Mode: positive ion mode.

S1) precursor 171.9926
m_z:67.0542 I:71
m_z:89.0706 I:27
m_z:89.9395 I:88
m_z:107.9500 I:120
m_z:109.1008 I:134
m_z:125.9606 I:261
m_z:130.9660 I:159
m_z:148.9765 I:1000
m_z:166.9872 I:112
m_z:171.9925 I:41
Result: Reads as inorganic or metal-containing ion. Estimated probability 0.80. RT 6.3 min.

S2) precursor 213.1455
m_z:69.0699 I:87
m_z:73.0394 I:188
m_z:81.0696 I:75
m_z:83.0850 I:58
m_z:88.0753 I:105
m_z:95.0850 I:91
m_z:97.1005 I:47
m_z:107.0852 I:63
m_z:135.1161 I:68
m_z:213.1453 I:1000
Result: Unassigned. RT 7.3 min.

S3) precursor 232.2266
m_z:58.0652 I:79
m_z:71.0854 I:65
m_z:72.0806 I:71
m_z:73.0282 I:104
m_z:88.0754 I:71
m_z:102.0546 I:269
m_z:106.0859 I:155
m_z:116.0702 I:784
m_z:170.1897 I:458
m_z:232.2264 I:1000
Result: Likely formula C13H29NO2 ([M+H]+, ion C13H30NO2+). RT 6.3 min.

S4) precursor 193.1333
m_z:58.0653 I:41 ion:C3H8N+
m_z:75.0551 I:750 ion:C2H7N2O+
m_z:84.9594 I:37
m_z:91.0539 I:1000 ion:C7H7+
m_z:101.0706 I:54 ion:C4H9N2O+
m_z:107.9595 I:172
m_z:119.0852 I:517 ion:C9H11+
m_z:147.1164 I:28
m_z:169.9600 I:41
m_z:193.1334 I:199 ion:C11H17N2O+ precursor
Result: Tentatively 1-methyl-1-(1-phenylpropan-2-yl)urea, CC(Cc1ccccc1)N(C)C(N)=O (C11H16N2O, [M+H]+). Estimated probability 0.64. RT 6.5 min.
Ranked candidates for C11H16N2O [M+H]+: 1-methyl-1-(1-phenylpropan-2-yl)urea, CC(Cc1ccccc1)N(C)C(N)=O 0.64; something else 0.36

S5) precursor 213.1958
m_z:73.0395 I:1000 ion:C2H5N2O+
m_z:81.0696 I:302 ion:C6H9+
m_z:88.0753 I:338 ion:C4H10NO+
m_z:95.0854 I:307 ion:C7H11+
m_z:97.1011 I:266 ion:C7H13+
m_z:107.0852 I:681 ion:C8H11+
m_z:109.1011 I:274 ion:C8H13+
m_z:149.0957 I:315
m_z:167.1061 I:308
m_z:213.1973 I:319 ion:C12H25N2O+ precursor
Result: Likely formula C12H24N2O ([M+H]+, ion C12H25N2O+). This scan alone may not settle the call. Estimated probability 0.79. RT 7.0 min.

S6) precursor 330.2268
m_z:70.0645 I:55 ion:C4H8N+
m_z:88.0753 I:162 ion:C4H10NO+
m_z:102.0910 I:56 ion:C5H12NO+
m_z:113.0227 I:76 ion:C5H5O3+
m_z:116.0703 I:60 ion:C5H10NO2+
m_z:157.0493 I:288 ion:C7H9O4+
m_z:174.1853 I:63 ion:C10H24NO+
m_z:200.2002 I:1000 ion:C12H26NO+
m_z:218.2106 I:80 ion:C12H28NO2+
m_z:330.2266 I:575 ion:C17H32NO5+ precursor
Result: Likely formula C17H31NO5 ([M+H]+, ion C17H32NO5+). Estimated probability 0.76. RT 6.6 min.

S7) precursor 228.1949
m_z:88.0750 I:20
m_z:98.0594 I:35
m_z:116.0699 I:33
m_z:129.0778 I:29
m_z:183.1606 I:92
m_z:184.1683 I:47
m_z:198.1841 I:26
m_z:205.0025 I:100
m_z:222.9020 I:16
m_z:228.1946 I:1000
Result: Mass differences fit CH2O to 198.1841. RT 6.0 min.

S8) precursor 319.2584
m_z:74.0598 I:21
m_z:118.0859 I:1000 ion:C5H12NO2+
m_z:145.0494 I:40 ion:C6H9O4+
m_z:146.0526 I:25
m_z:200.2005 I:32
m_z:201.2030 I:77
m_z:319.2589 I:205 ion:C16H35N2O4+ precursor
Result: Tentative composition C16H35N2O4+. This ion alone may not settle the call. Estimated probability 0.51. RT 6.5 min.

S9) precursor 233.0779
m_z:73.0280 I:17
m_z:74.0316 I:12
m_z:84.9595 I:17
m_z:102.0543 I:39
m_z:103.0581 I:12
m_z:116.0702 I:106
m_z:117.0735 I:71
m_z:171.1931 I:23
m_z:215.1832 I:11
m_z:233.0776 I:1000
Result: Tentative composition C11H14NaO4+. This scan alone may not settle the call. RT 6.3 min.

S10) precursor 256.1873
m_z:84.9595 I:68
m_z:88.0751 I:39
m_z:96.0416 I:48 ion:C3H7NNaO+
m_z:143.0544 I:119
m_z:144.0626 I:1000 ion:C4H11NNaO3+
m_z:164.1405 I:39
m_z:211.1534 I:355
m_z:212.1613 I:226 ion:C10H23NNaO2+
m_z:232.9245 I:52
m_z:256.1874 I:205 ion:C12H27NNaO3+ precursor
Result: Tentative composition C12H27NNaO3+. This ion alone may not settle the call. Estimated probability 0.56. RT 6.2 min.

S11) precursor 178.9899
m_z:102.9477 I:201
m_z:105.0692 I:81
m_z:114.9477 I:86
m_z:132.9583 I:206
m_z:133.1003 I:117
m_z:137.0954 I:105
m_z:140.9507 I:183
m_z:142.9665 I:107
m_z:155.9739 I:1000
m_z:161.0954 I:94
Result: Reads as inorganic or metal-containing ion. Estimated probability 0.80. RT 6.0 min.

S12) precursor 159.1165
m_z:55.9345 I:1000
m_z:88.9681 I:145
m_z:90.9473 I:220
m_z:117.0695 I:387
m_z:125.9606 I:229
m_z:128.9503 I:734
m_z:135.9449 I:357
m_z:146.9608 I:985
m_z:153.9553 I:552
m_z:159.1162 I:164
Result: Reads as inorganic or metal-containing ion. Estimated probability 0.80. RT 6.8 min.

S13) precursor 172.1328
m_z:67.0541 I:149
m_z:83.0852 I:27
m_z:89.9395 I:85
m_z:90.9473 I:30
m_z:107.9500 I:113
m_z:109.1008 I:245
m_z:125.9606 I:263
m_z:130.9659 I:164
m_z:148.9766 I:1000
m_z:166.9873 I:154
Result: Likely formula C9H14O2 ([M+NH4]+, ion C9H18NO2+). Much of the strong signal is not assigned to this ion. RT 7.3 min.

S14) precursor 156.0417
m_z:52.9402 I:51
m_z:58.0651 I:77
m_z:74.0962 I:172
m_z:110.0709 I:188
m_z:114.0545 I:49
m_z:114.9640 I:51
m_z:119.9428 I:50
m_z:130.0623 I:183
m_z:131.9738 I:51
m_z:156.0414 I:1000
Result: Mass differences fit H3PO4 to 58.0651. RT 7.0 min.

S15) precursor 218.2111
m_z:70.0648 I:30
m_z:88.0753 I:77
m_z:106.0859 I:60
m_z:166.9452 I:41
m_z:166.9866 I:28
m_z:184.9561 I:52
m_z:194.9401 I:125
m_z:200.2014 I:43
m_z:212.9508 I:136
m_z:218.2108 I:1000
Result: Ion formula C12H28NO2+; adduct and structure open. RT 6.5 min.

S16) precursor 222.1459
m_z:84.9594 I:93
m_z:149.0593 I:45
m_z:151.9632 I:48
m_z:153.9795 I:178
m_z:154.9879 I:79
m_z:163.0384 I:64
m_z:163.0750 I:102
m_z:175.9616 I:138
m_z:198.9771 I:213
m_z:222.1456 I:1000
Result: Not annotated. RT 7.0 min.

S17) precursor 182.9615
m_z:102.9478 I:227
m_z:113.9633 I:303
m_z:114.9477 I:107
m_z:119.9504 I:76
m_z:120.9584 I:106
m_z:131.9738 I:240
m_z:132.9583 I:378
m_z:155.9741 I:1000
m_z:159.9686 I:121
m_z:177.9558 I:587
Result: Reads as inorganic or metal-containing ion. Estimated probability 0.80. RT 7.0 min.

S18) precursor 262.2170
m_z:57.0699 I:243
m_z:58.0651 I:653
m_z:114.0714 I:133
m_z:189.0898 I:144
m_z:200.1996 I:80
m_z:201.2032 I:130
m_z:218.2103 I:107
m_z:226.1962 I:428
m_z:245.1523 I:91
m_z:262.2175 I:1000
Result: Mass differences fit 2 H2O to 226.1962. RT 6.0 min.

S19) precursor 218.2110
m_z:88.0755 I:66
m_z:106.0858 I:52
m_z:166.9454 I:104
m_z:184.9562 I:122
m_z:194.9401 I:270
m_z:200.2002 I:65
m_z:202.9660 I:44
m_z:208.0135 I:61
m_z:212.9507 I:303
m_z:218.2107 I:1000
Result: Ion formula C12H28NO2+; adduct and structure open. RT 6.9 min.

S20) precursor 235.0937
m_z:57.0699 I:40 ion:C4H9+
m_z:73.0646 I:25 ion:C4H9O+
m_z:84.9593 I:24
m_z:95.0852 I:37 ion:C7H11+
m_z:107.0848 I:27 ion:C8H11+
m_z:113.9632 I:27
m_z:131.9741 I:23
m_z:179.1060 I:25
m_z:211.9269 I:37
m_z:235.0936 I:1000 ion:C11H16NaO4+ precursor
Result: Likely formula C11H16O4 ([M+Na]+, ion C11H16NaO4+). This ion alone may not settle the call. Estimated probability 0.85. RT 7.1 min.

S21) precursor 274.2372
m_z:84.9593 I:93
m_z:88.0755 I:162 ion:C4H10NO+
m_z:101.0593 I:1000 ion:C5H9O2+
m_z:166.9945 I:291
m_z:182.9895 I:288
m_z:200.2004 I:779 ion:C12H26NO+
m_z:228.1959 I:80 ion:C13H26NO2+
m_z:232.9256 I:87
m_z:251.0880 I:237
m_z:274.2367 I:964 ion:C15H32NO3+ precursor
Result: Tentative composition C15H32NO3+. Estimated probability 0.62. RT 7.3 min.

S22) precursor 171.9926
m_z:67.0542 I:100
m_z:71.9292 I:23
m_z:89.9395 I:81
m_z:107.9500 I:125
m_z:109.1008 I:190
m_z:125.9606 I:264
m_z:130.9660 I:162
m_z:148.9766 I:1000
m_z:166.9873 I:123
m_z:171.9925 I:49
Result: Reads as inorganic or metal-containing ion. Estimated probability 0.80. RT 6.8 min.

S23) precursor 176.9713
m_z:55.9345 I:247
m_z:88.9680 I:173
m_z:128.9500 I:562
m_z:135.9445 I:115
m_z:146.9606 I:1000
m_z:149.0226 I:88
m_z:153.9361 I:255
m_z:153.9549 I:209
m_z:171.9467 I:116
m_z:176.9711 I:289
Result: Reads as inorganic or metal-containing ion. Estimated probability 0.80. RT 6.0 min.

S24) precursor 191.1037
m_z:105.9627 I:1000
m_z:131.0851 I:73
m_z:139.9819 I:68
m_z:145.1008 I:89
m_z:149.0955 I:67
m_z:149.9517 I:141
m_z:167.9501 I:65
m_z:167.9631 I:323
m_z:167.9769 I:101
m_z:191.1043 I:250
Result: Ion formula C10H16NaO2+; adduct and structure open. This ion alone may not settle the call. Much of the strong signal is not assigned to this ion. RT 6.9 min.

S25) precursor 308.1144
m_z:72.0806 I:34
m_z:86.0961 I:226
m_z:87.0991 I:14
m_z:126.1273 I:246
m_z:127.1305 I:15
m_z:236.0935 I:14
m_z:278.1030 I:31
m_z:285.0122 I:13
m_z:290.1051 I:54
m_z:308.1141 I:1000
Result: Mass differences fit CH2O to 278.1030. Candidate ion formulas, none certain: C15H19ClN3O2+ (70% of fragment height); C12H22NO6S+ (70% of fragment height). RT 6.9 min.

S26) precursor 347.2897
m_z:88.0753 I:397 ion:C4H10NO+
m_z:214.2157 I:1000 ion:C13H28NO+
m_z:347.2892 I:388 ion:C18H39N2O4+ precursor
Result: Tentative composition C18H39N2O4+. Estimated probability 0.81. RT 7.1 min.

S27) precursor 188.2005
m_z:55.9345 I:50
m_z:57.0700 I:123 ion:C4H9+
m_z:62.0601 I:1000 ion:C2H8NO+
m_z:71.0853 I:247 ion:C5H11+
m_z:81.0176 I:83
m_z:85.1011 I:88 ion:C6H13+
m_z:95.0331 I:62
m_z:165.1106 I:112
m_z:167.0554 I:53
m_z:188.2003 I:912 ion:C11H26NO+ precursor
Result: [M+H]+ of C11H25NO; a weak lead is 2-(nonan-2-ylamino)ethanol, CCCCCCCC(C)NCCO or something close to it. Estimated probability 0.50. RT 6.3 min.
Ranked candidates for C11H25NO [M+H]+: 2-(nonan-2-ylamino)ethanol, CCCCCCCC(C)NCCO 0.26; something else 0.74

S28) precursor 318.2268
m_z:70.0650 I:31 ion:C4H8N+
m_z:88.0753 I:118 ion:C4H10NO+
m_z:99.0436 I:92 ion:C5H7O2+
m_z:101.0229 I:35 ion:C4H5O3+
m_z:102.0910 I:70 ion:C5H12NO+
m_z:145.0490 I:583 ion:C6H9O4+
m_z:174.1846 I:87 ion:C10H24NO+
m_z:200.2001 I:774 ion:C12H26NO+
m_z:218.2106 I:29
m_z:318.2261 I:1000 ion:C16H32NO5+ precursor
Result: Tentative composition C16H32NO5+. Estimated probability 0.69. RT 6.4 min.
Ranked candidates for C16H31NO5 [M+H]+: CCCCCCCCN(CCO)CCOC(=O)CCC(=O)O (in silico) 0.16; something else 0.84

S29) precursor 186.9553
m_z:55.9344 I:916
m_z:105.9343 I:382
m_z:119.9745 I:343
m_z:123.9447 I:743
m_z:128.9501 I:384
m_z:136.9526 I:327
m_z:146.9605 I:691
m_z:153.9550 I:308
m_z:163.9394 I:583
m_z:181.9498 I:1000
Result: Reads as inorganic or metal-containing ion. Estimated probability 0.80. RT 6.0 min.

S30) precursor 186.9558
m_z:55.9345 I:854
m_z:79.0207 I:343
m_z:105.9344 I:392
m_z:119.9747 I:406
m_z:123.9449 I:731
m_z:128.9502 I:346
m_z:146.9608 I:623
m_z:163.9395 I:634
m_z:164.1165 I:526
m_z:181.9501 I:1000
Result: Reads as inorganic or metal-containing ion. Estimated probability 0.80. RT 6.6 min.

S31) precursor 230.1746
m_z:81.0695 I:49 ion:C6H9+
m_z:83.0851 I:68 ion:C6H11+
m_z:84.9592 I:101
m_z:86.0598 I:81 ion:C4H8NO+
m_z:100.0754 I:150 ion:C5H10NO+
m_z:149.1317 I:211 ion:C11H17+
m_z:166.1583 I:157 ion:C11H20N+
m_z:167.1423 I:71 ion:C11H19O+
m_z:212.1642 I:708 ion:C12H22NO2+
m_z:212.1999 I:1000
Result: Likely formula C12H23NO3 ([M+H]+, ion C12H24NO3+). Estimated probability 0.84. RT 7.0 min.

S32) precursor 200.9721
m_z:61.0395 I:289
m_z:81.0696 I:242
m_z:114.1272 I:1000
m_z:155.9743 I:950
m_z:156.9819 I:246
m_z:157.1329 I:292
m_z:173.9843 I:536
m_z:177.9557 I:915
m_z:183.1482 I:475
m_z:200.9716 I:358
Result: Reads as inorganic or metal-containing ion. This scan alone may not settle the call. Estimated probability 0.78. RT 6.8 min.

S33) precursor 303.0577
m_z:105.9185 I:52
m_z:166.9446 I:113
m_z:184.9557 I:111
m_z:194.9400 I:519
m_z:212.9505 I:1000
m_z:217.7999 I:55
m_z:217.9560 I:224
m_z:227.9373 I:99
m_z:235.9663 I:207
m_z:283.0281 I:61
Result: Reads as inorganic or metal-containing ion. Estimated probability 0.80. RT 7.1 min.

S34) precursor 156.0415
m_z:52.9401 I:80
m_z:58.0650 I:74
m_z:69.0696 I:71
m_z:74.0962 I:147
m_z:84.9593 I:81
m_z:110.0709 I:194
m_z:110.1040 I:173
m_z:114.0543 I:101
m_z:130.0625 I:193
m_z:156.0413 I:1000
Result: Mass differences fit H3PO4 to 58.0650. RT 6.0 min.

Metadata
Method: laboratory 16
Run type: blank
Data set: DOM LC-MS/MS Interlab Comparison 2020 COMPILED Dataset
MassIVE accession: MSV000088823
